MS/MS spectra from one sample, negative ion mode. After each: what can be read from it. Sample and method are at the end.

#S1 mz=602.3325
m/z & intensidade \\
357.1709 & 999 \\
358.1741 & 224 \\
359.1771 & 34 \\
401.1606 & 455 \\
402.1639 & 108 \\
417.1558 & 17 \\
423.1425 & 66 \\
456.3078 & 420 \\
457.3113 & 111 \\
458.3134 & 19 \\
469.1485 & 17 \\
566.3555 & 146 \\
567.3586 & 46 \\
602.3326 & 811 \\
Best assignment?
Neutral losses: HCl to 566.3555. Tentative composition C28H49ClN5O7-. A better scan would help confirm this. Confidence 0.72.
Possible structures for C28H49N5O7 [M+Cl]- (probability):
  11% Isariin C, CCCCCCC1CC(=O)NCC(=O)NC(C(C)C)C(=O)NC(CC(C)C)C(=O)NC(C)C(=O)NC(C)C(=O)O1
  89% something else

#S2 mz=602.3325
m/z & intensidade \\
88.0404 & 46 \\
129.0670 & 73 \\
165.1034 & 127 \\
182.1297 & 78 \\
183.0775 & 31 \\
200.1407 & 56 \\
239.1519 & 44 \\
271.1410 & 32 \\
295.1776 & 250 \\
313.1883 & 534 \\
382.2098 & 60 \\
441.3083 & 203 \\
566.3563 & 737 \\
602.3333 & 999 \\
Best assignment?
Neutral losses: HCl to 566.3563. Main product ions: 566.3563 C28H48N5O7-, 313.1883 C14H25N4O4-. Tentative composition C28H49ClN5O7-. Confidence 0.66.

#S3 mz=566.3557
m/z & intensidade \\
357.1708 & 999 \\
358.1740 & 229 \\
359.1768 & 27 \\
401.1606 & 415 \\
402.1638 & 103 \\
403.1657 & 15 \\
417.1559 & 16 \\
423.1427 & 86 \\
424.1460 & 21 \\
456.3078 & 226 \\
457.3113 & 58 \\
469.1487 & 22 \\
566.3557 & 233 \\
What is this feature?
Tentative composition C28H48N5O7-. A better scan would help confirm this. Some main peaks are unassigned, so the spectrum may be mixed.
